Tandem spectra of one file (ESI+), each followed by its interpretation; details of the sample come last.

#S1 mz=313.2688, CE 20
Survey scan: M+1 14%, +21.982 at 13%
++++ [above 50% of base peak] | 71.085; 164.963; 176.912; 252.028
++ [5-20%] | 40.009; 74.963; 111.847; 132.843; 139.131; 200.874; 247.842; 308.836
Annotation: The ion is C19H37O3+. A better scan would help confirm this. Much of the strong signal is not assigned to this ion. Elutes at 28.0 min.

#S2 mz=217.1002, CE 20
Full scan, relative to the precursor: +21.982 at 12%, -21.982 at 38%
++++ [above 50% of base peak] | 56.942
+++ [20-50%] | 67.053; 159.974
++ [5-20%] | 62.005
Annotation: Likely inorganic or metal-containing ion. A better scan would help confirm this. Elutes at 28.0 min.

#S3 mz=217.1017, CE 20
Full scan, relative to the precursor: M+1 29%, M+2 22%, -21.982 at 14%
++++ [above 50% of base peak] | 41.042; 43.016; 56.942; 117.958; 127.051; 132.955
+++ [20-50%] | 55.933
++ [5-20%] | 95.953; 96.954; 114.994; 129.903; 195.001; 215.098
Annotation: Likely inorganic or metal-containing ion. A better scan would help confirm this. Elutes at 28.0 min.

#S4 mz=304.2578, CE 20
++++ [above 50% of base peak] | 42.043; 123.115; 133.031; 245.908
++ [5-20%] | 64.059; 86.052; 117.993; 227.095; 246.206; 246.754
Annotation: Best ion formula, uncertain: C18H35NNaO+. Another ion of the same compound would help confirm this. Much of the strong signal is not assigned to this ion. Elutes at 28.0 min.

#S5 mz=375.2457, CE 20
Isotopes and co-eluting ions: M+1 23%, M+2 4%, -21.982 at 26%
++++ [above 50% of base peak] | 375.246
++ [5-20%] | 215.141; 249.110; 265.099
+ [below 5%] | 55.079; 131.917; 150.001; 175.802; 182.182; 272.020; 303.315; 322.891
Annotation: Best ion formula, uncertain: C21H36NaO4+. Another ion of the same compound would help confirm this. Elutes at 28.0 min.

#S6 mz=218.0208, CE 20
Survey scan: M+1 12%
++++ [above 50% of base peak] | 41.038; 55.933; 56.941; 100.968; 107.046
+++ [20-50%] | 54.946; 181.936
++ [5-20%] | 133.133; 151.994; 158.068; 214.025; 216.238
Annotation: Likely inorganic or metal-containing ion. A better scan would help confirm this. Elutes at 28.0 min.

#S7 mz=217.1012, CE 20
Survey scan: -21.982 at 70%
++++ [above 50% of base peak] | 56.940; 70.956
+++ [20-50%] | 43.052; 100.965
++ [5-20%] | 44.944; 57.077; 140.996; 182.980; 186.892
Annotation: Likely inorganic or metal-containing ion. A better scan would help confirm this. Elutes at 28.0 min.

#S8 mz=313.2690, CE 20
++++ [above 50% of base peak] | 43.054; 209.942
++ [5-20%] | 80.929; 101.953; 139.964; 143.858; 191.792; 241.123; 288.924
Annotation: Best ion formula, uncertain: C19H37O3+. A better scan would help confirm this. Much of the strong signal is not assigned to this ion. Elutes at 28.0 min.

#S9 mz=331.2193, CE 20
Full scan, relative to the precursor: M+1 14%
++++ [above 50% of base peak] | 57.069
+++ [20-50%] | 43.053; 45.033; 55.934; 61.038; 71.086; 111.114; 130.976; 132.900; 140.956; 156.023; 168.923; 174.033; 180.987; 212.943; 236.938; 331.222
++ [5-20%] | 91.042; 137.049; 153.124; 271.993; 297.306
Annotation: By mass alone: 71.086 C5H11+, 57.069 C4H9+, 45.033 C2H5O+, 43.053 C3H7+. Elutes at 28.0 min.

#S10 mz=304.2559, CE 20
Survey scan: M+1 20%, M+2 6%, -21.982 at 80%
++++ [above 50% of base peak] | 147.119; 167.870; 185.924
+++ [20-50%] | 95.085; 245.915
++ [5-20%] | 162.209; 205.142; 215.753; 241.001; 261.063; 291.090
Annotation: Best ion formula, uncertain: C18H35NNaO+. Another ion of the same compound would help confirm this. Much of the strong signal is not assigned to this ion. Elutes at 28.0 min.

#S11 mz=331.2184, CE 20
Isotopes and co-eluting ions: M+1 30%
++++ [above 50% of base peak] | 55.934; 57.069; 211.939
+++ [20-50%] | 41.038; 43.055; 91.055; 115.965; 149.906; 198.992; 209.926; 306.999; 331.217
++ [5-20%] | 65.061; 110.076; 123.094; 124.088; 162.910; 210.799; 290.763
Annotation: By mass alone: 57.069 C4H9+, 43.055 C3H7+, 41.038 C3H5+. Elutes at 28.0 min.

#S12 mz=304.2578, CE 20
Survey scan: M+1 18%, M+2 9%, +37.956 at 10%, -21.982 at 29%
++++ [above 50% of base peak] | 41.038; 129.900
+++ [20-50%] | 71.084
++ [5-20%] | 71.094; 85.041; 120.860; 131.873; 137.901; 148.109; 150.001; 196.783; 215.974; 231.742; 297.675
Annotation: Best ion formula, uncertain: C18H35NNaO+. Another ion of the same compound would help confirm this. Much of the strong signal is not assigned to this ion. Elutes at 28.0 min.

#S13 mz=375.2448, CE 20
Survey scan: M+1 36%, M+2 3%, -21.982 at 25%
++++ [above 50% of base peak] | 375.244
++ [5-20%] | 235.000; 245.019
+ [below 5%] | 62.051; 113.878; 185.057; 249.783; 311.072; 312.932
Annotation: Best ion formula, uncertain: C21H36NaO4+. Another ion of the same compound would help confirm this. Elutes at 28.0 min.

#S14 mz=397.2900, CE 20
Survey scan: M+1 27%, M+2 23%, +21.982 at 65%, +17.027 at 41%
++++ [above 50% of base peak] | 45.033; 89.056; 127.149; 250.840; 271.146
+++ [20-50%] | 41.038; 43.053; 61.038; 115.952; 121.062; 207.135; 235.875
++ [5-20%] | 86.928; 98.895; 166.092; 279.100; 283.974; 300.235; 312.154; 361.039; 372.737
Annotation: By mass alone: 45.033 C2H5O+, 43.053 C3H7+, 41.038 C3H5+. Elutes at 27.9 min.

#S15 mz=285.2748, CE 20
++++ [above 50% of base peak] | 43.053 [C3H7+]; 57.068 [C4H9+]
+++ [20-50%] | 211.112
++ [5-20%] | 95.855; 96.895; 106.069; 111.957
Annotation: Best ion formula, uncertain: C18H37O2+. A better scan would help confirm this. The spectrum may be mixed. Elutes at 28.0 min.
Possible structures for C18H36O2 [M+H]+ (probability): 19% stearic acid, CCCCCCCCCCCCCCCCCC(=O)O | 81% something else

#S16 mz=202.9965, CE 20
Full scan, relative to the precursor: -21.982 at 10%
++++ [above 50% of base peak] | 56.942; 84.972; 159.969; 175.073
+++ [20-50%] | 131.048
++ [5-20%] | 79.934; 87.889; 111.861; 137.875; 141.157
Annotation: Likely inorganic or metal-containing ion. Elutes at 28.0 min.

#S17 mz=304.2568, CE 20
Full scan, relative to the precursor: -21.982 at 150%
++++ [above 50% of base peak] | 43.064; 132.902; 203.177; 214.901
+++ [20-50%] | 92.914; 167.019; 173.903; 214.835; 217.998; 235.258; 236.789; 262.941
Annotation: Best ion formula, uncertain: C18H35NNaO+. Another ion of the same compound would help confirm this. Much of the strong signal is not assigned to this ion. Elutes at 28.0 min.

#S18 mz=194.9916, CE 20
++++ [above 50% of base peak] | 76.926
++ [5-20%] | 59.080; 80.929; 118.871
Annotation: Likely inorganic or metal-containing ion. The spectrum may be mixed. Elutes at 28.0 min.

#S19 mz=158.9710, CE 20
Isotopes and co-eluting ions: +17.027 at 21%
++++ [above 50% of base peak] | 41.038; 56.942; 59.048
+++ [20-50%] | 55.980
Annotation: Likely inorganic or metal-containing ion. A better scan would help confirm this. Elutes at 28.0 min.

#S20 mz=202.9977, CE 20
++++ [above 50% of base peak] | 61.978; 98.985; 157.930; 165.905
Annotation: Likely inorganic or metal-containing ion. Elutes at 28.0 min.

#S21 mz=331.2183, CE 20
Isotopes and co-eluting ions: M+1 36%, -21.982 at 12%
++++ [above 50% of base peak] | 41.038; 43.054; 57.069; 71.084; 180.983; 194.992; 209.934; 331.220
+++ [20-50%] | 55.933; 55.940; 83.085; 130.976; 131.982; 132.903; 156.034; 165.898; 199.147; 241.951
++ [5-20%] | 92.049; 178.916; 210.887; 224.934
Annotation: By mass alone: 83.085 C6H11+, 71.084 C5H11+, 57.069 C4H9+, 43.054 C3H7+, 41.038 C3H5+. Elutes at 28.0 min.

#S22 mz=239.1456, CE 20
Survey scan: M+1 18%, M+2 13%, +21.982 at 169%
++++ [above 50% of base peak] | 45.032 [C2H5O+]
+++ [20-50%] | 107.069 [C4H11O3+]
++ [5-20%] | 85.041; 92.125; 123.146; 128.089; 152.180
Annotation: Ion C10H23O6+, likely [M+H]+ of C10H22O6; structure open. A better scan would help confirm this. Elutes at 28.0 min.
Possible structures for C10H22O6 [M+H]+ (probability): 26% pentaethylene glycol, OCCOCCOCCOCCOCCO | 74% something else

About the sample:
Organism: Homo sapiens
Acquired on: Bruker TIMS tof MS
Extract: untreated raw urine
Material: urine
Run details: factor: Metabolite peak Area; sample source: Urine; chromatography: Reversed phase; Bruker Intensity Solo 1.8 C18-2 (2.1 × 100 mm 1.8 μm 90 Å)
Title: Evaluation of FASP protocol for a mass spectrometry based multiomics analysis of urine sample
